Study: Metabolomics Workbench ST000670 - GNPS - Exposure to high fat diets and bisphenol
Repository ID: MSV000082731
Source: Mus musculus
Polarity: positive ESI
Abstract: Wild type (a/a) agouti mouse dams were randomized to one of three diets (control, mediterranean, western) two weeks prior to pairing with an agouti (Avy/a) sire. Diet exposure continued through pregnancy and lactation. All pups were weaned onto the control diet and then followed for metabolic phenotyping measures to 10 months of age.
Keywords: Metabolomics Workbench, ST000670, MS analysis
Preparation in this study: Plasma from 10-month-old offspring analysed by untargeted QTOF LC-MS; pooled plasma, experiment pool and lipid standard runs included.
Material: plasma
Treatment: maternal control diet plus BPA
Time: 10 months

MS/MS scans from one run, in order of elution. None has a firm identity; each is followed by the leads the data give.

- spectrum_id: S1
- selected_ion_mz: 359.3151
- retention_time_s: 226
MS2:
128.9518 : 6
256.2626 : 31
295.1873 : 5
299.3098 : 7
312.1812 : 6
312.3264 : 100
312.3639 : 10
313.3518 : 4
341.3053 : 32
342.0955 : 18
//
Composition C21H43O4+; not identified further. This scan alone may not settle the call. Much of the strong signal is not assigned to this ion.

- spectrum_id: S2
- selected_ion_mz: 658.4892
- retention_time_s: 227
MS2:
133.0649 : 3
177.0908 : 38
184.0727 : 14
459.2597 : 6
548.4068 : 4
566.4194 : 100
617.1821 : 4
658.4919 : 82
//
Ranked ion formulas (unconfirmed): C36H68NO9+ (score 0.50, explains 75%). Assuming C36H68NO9+: assigned ions: 459.2597 C23H39O9+, 177.0908 C11H13O2+.

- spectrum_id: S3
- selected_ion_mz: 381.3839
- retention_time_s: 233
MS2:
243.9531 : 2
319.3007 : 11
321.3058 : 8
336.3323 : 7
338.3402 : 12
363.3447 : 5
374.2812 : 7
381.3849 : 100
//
Composition C24H49N2O+; not identified further. This scan alone may not settle the call.

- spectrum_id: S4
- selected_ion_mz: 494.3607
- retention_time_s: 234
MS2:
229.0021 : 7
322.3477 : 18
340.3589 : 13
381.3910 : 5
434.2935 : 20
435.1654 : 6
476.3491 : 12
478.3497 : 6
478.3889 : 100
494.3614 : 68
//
Tentative composition C25H53NO6P+. This scan alone may not settle the call. Much of the strong signal is not assigned to this ion.

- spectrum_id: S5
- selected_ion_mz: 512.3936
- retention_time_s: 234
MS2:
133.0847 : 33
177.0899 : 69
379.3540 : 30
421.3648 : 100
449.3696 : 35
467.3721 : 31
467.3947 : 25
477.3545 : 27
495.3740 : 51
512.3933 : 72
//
Composition C29H54NO6+; not identified further. This scan alone may not settle the call.

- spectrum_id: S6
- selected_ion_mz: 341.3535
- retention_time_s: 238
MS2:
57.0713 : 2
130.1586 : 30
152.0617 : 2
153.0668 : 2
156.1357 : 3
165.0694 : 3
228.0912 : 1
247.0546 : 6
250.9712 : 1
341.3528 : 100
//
C21H45N2O+; most likely C21H44N2O as [M+H]+. No structure assigned. This scan alone may not settle the call. Estimated probability 0.89.
Fragment ions: 130.1586 = C8H20N+; 341.3528 = C21H45N2O+ precursor
Possible structures for C21H44N2O [M+H]+ (probability): 1,1-dibutyl-3-dodecylurea, CCCCCCCCCCCCNC(=O)N(CCCC)CCCC (0.37); none of these (0.63)

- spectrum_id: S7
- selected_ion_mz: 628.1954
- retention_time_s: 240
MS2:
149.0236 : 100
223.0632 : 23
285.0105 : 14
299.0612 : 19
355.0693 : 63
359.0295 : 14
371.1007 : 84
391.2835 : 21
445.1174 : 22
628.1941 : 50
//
Likely siloxane background ion. Estimated probability 0.95.

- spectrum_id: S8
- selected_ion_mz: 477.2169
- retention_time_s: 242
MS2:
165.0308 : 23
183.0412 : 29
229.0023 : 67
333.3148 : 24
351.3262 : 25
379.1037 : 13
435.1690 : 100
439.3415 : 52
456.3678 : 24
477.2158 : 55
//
Tentative composition C22H39O7P2+. Estimated probability 0.70.
Fragment ions: 165.0308 = C5H10O4P+; 229.0023 = C5H11O6P2+; 435.1690 = C19H33O7P2+ loss of C3H6; 477.2158 = C22H39O7P2+ precursor

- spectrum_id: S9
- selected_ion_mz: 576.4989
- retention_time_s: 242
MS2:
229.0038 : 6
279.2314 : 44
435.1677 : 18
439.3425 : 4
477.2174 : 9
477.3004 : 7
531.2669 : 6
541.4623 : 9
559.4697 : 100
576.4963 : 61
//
C36H66NO4+; most likely C36H62O4 as [M+NH4]+. No structure assigned. Estimated probability 0.75.
Fragment ions: 279.2314 = C18H31O2+; 541.4623 = C36H61O3+ loss of H2O + NH3; 559.4697 = C36H63O4+ loss of NH3; 576.4963 = C36H66NO4+ precursor

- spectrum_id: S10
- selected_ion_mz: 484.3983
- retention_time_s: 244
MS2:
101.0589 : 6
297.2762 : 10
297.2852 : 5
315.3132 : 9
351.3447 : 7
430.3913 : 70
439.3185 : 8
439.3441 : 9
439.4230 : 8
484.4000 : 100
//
Ranked ion formulas (unconfirmed): C28H54NO5+ (score 0.23, explains 33%).

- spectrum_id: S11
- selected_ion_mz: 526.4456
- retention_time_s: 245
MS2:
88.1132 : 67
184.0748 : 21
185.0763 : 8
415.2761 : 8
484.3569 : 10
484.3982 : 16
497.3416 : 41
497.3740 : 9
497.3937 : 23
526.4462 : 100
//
Losses from the precursor: C3H6 to 484.3982. Small ions: 88.1132 C5H14N+.

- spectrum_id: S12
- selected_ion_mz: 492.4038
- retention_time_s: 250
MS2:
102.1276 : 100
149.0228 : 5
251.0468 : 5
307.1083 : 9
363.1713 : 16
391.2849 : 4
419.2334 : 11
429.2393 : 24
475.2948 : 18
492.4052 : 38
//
Small ions: 102.1276 C6H16N+. Ranked ion formulas (unconfirmed): C30H54NO4+ (score 0.23, explains 32%).

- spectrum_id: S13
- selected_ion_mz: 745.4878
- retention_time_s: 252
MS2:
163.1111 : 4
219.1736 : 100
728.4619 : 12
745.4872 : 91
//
[M+NH4]+ of C44H61N3O6; best candidate, uncertain: CC(C)(C)c1cc(Cn2c(=O)n(Cc3cc(C(C)(C)C)c(O)c(C(C)(C)C)c3)c(=O)n(Cc3cc(C(C)(C)C)c(O)c(C(C)(C)C)c3)c2=O)ccc1O. Estimated probability 0.67.
Fragment ions: 163.1111 = C11H15O+; 728.4619 = C44H62N3O6+ loss of NH3; 745.4872 = C44H65N4O6+ precursor
Possible structures for C44H61N3O6 [M+NH4]+ (probability): CC(C)(C)c1cc(Cn2c(=O)n(Cc3cc(C(C)(C)C)c(O)c(C(C)(C)C)c3)c(=O)n(Cc3cc(C(C)(C)C)c(O)c(C(C)(C)C)c3)c2=O)ccc1O (0.67); none of these (0.33)

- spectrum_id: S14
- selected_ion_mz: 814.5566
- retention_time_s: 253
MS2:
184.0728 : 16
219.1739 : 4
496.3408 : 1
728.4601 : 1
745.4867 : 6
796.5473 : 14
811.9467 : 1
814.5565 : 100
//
Likely the lipid PC 36:4;O2 (C44H80NO10P, [M+H]+). This scan alone may not settle the call. Estimated probability 0.71.
Fragment ions: 184.0728 = C5H15NO4P+; 219.1739 = C15H23O+; 745.4867 = C39H72NO10P+•; 796.5473 = C44H79NO9P+ loss of H2O; 814.5565 = C44H81NO10P+ precursor

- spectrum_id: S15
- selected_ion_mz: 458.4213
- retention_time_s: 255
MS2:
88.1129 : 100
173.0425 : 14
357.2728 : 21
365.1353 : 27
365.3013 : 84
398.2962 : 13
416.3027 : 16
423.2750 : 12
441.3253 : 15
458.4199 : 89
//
Tentative composition C27H56NO4+. This scan alone may not settle the call.

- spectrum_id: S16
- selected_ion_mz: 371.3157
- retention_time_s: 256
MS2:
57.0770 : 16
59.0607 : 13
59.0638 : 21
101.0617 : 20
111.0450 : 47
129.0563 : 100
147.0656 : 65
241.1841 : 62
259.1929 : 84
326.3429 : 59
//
Small ions: 111.0450 C6H7O2+, 59.0607 C2H7N2+.

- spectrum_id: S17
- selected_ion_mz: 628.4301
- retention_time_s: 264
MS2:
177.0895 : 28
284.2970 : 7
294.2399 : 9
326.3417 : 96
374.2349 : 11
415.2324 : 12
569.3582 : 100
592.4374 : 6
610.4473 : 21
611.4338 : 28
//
C32H64NNaO7P+; most likely C32H64NO7P as [M+Na]+. No structure assigned. Estimated probability 0.76.
Fragment ions: 177.0895 = C9H14NaO2+; 294.2399 = C16H33NNaO2+; 326.3417 = C21H44NO+; 569.3582 = C29H55NaO7P+ loss of C3H9N; 592.4374 = C31H63NO7P+ loss of CHNa

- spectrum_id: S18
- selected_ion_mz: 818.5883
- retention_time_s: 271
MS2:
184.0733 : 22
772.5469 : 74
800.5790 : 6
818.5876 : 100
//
C44H85NO10P+; most likely C44H84NO10P as [M+H]+. No structure assigned. Likely class: Glycerophospholipids. This scan alone may not settle the call. Estimated probability 0.72.
Fragment ions: 184.0733 = C5H15NO4P+; 772.5469 = C42H79NO9P+ loss of C2H6O; 800.5790 = C44H83NO9P+ loss of H2O; 818.5876 = C44H85NO10P+ precursor

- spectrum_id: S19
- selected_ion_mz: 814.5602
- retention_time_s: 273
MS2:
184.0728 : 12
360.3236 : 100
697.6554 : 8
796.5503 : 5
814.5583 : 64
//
C44H81NO10P+; most likely C44H80NO10P as [M+H]+. No structure assigned. Estimated probability 0.78.
Fragment ions: 184.0728 = C5H15NO4P+; 796.5503 = C44H79NO9P+ loss of H2O; 814.5583 = C44H81NO10P+ precursor

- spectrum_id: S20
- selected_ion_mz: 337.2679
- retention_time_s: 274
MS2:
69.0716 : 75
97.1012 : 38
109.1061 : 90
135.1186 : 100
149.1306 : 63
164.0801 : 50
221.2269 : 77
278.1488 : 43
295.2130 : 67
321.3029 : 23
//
Small ions: 97.1012 C7H13+.

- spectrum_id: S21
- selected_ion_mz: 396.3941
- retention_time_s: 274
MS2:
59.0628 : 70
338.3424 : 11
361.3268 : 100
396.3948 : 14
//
Tentative composition C24H50N3O+. This ion alone may not settle the call. Much of the strong signal is not assigned to this ion.

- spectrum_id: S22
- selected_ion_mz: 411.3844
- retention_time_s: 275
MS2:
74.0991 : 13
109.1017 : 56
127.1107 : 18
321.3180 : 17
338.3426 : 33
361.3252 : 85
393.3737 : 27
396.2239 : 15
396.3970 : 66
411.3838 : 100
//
Tentative composition C26H51O3+. This scan alone may not settle the call.

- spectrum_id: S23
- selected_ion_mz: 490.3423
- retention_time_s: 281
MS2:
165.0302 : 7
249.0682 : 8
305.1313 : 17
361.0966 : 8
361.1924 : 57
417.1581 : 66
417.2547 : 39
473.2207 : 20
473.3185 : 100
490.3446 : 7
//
Tentative composition C29H49NO3P+. Likely class: Benzene and substituted derivatives. Estimated probability 0.78.
Fragment ions: 249.0682 = C13H14O3P+; 305.1313 = C17H22O3P+ loss of C12H27N; 361.1924 = C21H30O3P+ loss of C8H19N; 417.2547 = C25H38O3P+ loss of C4H11N; 473.3185 = C29H46O3P+ loss of NH3; 490.3446 = C29H49NO3P+ precursor
Possible structures for C29H45O3P [M+NH4]+ (probability): bis(2,4-ditert-butylphenyl) methyl phosphite, COP(Oc1ccc(C(C)(C)C)cc1C(C)(C)C)Oc1ccc(C(C)(C)C)cc1C(C)(C)C (0.30); CC(C)(C)c1ccc(OP(C)(=O)Oc2ccc(C(C)(C)C)cc2C(C)(C)C)c(C(C)(C)C)c1 (0.11); none of these (0.59)

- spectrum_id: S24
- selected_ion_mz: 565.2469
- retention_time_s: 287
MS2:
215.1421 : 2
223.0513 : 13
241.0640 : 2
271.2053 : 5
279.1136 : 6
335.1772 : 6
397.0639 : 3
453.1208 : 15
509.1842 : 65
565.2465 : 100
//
Tentative composition C29H43O7P2+. Estimated probability 0.58.
Fragment ions: 223.0513 = C11H12O3P+; 271.2053 = C19H27O+; 335.1772 = C19H28O3P+; 453.1208 = C21H27O7P2+ loss of C8H16; 509.1842 = C25H35O7P2+ loss of C4H8; 565.2465 = C29H43O7P2+ precursor

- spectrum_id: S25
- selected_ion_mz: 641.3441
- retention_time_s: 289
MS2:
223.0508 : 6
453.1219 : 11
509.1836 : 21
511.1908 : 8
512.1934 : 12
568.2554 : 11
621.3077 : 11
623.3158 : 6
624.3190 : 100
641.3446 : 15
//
Losses from the precursor: NH3 to 624.3190. Ranked ion formulas (unconfirmed): C39H46N4NaO3+ (score 0.09, explains 60%).

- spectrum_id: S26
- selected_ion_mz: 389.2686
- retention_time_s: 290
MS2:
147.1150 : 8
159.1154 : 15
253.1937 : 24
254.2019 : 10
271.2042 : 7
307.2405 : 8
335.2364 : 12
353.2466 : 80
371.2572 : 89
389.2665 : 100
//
[M+H]+ of C24H36O4; best candidate, uncertain: 3,12-Diketocholanic acid, CC(CCC(=O)O)C1CCC2C3CCC4CC(=O)CCC4(C)C3CC(=O)C12C. Likely class: Steroids and steroid derivatives. Estimated probability 0.59.
Fragment ions: 254.2019 = C19H26+•; 335.2364 = C24H31O+ loss of 3 H2O; 353.2466 = C24H33O2+ loss of 2 H2O; 371.2572 = C24H35O3+ loss of H2O; 389.2665 = C24H37O4+ precursor
Possible structures for C24H36O4 [M+H]+ (probability): 3,12-Diketocholanic acid, CC(CCC(=O)O)C1CCC2C3CCC4CC(=O)CCC4(C)C3CC(=O)C12C (0.59); 3,7-Diketocholanic acid, CC(CCC(=O)O)C1CCC2C3C(=O)CC4CC(=O)CCC4(C)C3CCC12C (0.04); none of these (0.37)

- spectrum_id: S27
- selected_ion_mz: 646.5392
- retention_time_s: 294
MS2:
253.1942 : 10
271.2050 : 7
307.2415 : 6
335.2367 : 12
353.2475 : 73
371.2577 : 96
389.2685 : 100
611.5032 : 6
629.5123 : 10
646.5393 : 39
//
Tentative composition C40H72NO5+. Estimated probability 0.65.
Fragment ions: 253.1942 = C19H25+; 271.2050 = C19H27O+; 307.2415 = C23H31+; 335.2367 = C24H31O+; 353.2475 = C24H33O2+; 389.2685 = C24H37O4+; 611.5032 = C40H67O4+ loss of H2O + NH3; 629.5123 = C40H69O5+ loss of NH3; 646.5393 = C40H72NO5+ precursor

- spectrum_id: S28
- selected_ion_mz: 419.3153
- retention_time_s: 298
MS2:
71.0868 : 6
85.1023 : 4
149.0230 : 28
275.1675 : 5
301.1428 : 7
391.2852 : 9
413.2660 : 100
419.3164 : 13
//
Composition C26H43O4+; not identified further. Much of the strong signal is not assigned to this ion.

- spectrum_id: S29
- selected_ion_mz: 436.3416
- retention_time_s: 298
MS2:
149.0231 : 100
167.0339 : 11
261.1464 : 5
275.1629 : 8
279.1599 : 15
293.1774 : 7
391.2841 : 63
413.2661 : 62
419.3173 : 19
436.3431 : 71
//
C26H46NO4+; most likely C26H42O4 as [M+NH4]+. No structure assigned. This scan alone may not settle the call. Estimated probability 0.88.
Fragment ions: 149.0231 = C8H5O3+; 167.0339 = C8H7O4+; 279.1599 = C16H23O4+ loss of C10H23N; 391.2841 = C24H39O4+ loss of C2H7N; 419.3173 = C26H43O4+ loss of NH3; 436.3431 = C26H46NO4+ precursor

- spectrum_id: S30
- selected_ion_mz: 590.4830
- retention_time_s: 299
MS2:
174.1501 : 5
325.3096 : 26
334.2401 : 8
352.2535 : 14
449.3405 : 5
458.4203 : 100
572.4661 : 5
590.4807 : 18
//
Tentatively 3-hydroxy-2-(pentadecanoylamino)octadecane-1-sulfonic acid, CCCCCCCCCCCCCCCC(O)C(CS(=O)(=O)O)NC(=O)CCCCCCCCCCCCCC or a related isomer (C33H67NO5S, [M+H]+). This scan alone may not settle the call. Estimated probability 0.58.
Fragment ions: 174.1501 = C9H20NO2+; 325.3096 = C21H41O2+; 334.2401 = C17H36NO3S+; 352.2535 = C17H38NO4S+; 458.4203 = C27H56NO4+ loss of C6H12OS; 590.4807 = C33H68NO5S+ precursor
Possible structures for C33H67NO5S [M+H]+ (probability): 2-(hexadecanoylamino)-3-hydroxyheptadecane-1-sulfonic acid, CCCCCCCCCCCCCCCC(=O)NC(CS(=O)(=O)O)C(O)CCCCCCCCCCCCCC (0.15); 3-hydroxy-2-(pentadecanoylamino)octadecane-1-sulfonic acid, CCCCCCCCCCCCCCCC(O)C(CS(=O)(=O)O)NC(=O)CCCCCCCCCCCCCC (0.04); none of these (0.81)
